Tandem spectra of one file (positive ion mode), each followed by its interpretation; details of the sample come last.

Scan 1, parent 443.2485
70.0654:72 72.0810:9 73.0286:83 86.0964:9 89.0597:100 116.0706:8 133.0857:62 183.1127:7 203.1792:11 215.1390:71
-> C20H35N4O7+; most likely C20H34N4O7 as [M+H]+. No structure assigned. This scan alone may not settle the call. (p = 0.88). RT = 1.9 min.
Fragment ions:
- 215.1390: C10H19N2O3+
- 203.1792: C15H23+
- 183.1127: C9H15N2O2+
- 116.0706: C5H10NO2+
- 89.0597: C4H9O2+
- 86.0964: C5H12N+
- 73.0286: C3H5O2+
- 72.0810: C4H10N+
- 70.0654: C4H8N+

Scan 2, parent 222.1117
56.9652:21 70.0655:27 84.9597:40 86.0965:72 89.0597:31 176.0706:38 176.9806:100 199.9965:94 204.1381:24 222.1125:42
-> Best ion formula, uncertain: C12H16NO3+. This scan alone may not settle the call. (p = 0.88). RT = 1.9 min.
Fragment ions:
- 222.1125: precursor
- 176.0706: C10H10NO2+ loss of C2H6O
- 86.0965: C5H12N+
- 70.0655: C4H8N+

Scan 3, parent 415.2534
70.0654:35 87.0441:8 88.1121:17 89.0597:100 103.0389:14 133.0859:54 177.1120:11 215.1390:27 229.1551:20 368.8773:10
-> Small ions: 103.0389 C4H7O3+, 89.0597 C4H9O2+, 88.1121 C5H14N+, 87.0441 C4H7O2+, 70.0654 C4H8N+. RT = 1.9 min

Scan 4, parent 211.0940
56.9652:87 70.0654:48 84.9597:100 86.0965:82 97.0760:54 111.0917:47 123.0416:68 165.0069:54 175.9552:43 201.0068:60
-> Small ions: 70.0654 C4H8N+. RT = 1.9 min

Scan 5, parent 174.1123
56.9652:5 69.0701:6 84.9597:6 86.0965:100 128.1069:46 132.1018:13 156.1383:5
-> [M+H]+ of C8H15NO3; a weak lead is N-acetyl-l-leucine, CC(=O)NC(CC(C)C)C(=O)O or something close to it. Class: Carboxylic acids and derivatives. (p = 0.61). RT = 1.9 min.
Fragment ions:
- 132.1018: C6H14NO2+ loss of C2H2O
- 128.1069: C7H14NO+ loss of CH2O2
- 86.0965: C5H12N+ loss of C3H4O3
- 69.0701: C5H9+
Chance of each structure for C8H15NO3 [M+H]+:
- N-acetyl-l-leucine, CC(=O)NC(CC(C)C)C(=O)O (0.61)
- N-Acetyl-allo-isoleucine, CCC(C)C(NC(C)=O)C(=O)O (0.06)
- N-acetyl-d-norleucine, CCCCC(NC(C)=O)C(=O)O (0.06)
- other (0.27)

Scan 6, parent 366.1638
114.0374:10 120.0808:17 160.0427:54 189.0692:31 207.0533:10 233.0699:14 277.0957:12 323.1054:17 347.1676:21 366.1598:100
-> Small ions: 120.0808 C8H10N+. RT = 1.9 min

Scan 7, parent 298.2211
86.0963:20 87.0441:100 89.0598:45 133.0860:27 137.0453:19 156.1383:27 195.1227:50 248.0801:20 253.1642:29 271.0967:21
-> Mass differences fit C2H7N to 253.1642. Small ions: 156.1383 C9H18NO+, 89.0598 C4H9O2+, 87.0441 C4H7O2+, 86.0963 C5H12N+. RT = 1.9 min

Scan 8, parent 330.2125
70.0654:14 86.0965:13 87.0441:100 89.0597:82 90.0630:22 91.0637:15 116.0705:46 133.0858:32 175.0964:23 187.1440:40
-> Best ion formula, uncertain: C13H32NO8+. Another ion of the same compound would help confirm this. (p = 0.78). RT = 2.0 min.
Fragment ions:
- 175.0964: C8H15O4+
- 116.0705: C5H10NO2+
- 89.0597: C4H9O2+
- 87.0441: C4H7O2+
- 86.0965: C5H12N+
- 70.0654: C4H8N+

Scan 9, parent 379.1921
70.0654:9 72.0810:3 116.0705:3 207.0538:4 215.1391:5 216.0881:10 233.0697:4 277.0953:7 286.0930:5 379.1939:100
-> Small ions: 116.0705 C5H10NO2+, 72.0810 C4H10N+, 70.0654 C4H8N+. RT = 2.0 min

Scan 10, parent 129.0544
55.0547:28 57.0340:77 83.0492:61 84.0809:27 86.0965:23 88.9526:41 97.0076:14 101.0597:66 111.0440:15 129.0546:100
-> Mass differences fit H2O to 111.0440, CO to 101.0597, CH2O2 to 83.0492, C2H2O3 to 55.0547. Small ions: 111.0440 C6H7O2+, 101.0597 C5H9O2+, 83.0492 C5H7O+, 57.0340 C3H5O+, 55.0547 C4H7+. RT = 2.0 min

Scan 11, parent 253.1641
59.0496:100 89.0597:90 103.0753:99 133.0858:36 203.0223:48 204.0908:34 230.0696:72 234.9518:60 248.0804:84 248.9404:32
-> Small ions: 103.0753 C5H11O2+, 89.0597 C4H9O2+, 59.0496 C3H7O+. RT = 2.0 min

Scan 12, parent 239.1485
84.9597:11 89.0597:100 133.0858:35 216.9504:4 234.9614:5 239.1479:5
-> Likely pentaethylene glycol, OCCOCCOCCOCCOCCO (C10H22O6, [M+H]+). Class: Organooxygen compounds. (p = 0.86). RT = 2.0 min.
Fragment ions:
- 239.1479: precursor
- 89.0597: C4H9O2+
Chance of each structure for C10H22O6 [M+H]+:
- pentaethylene glycol, OCCOCCOCCOCCOCCO (0.86)
- other (0.14)

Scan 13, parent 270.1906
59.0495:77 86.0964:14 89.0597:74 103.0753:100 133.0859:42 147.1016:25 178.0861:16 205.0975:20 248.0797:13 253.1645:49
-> Likely 2,5,8,11,14-Pentaoxahexadecan-16-ol, COCCOCCOCCOCCOCCO (C11H24O6, [M+NH4]+). Class: Organooxygen compounds. (p = 0.88). RT = 2.0 min.
Fragment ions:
- 253.1645: C11H25O6+ loss of NH3
- 147.1016: C7H15O3+
- 103.0753: C5H11O2+
- 89.0597: C4H9O2+
- 59.0495: C3H7O+
Chance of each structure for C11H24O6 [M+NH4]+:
- 2,5,8,11,14-Pentaoxahexadecan-16-ol, COCCOCCOCCOCCOCCO (0.88)
- other (0.12)

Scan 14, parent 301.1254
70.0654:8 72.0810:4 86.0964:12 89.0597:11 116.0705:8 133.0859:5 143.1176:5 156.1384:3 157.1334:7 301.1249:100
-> Small ions: 116.0705 C5H10NO2+, 89.0597 C4H9O2+, 86.0964 C5H12N+, 72.0810 C4H10N+, 70.0654 C4H8N+. RT = 2.0 min

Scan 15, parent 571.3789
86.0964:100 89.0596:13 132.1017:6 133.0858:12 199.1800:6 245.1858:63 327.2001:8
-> Small ions: 89.0596 C4H9O2+, 86.0964 C5H12N+. Tentative formulas, best first: C26H55N2O11+ (score 0.12, explains 92%). RT = 2.1 min

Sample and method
Organism or sample type: Homo sapiens
Mass spectrometer: Q Exactive
Study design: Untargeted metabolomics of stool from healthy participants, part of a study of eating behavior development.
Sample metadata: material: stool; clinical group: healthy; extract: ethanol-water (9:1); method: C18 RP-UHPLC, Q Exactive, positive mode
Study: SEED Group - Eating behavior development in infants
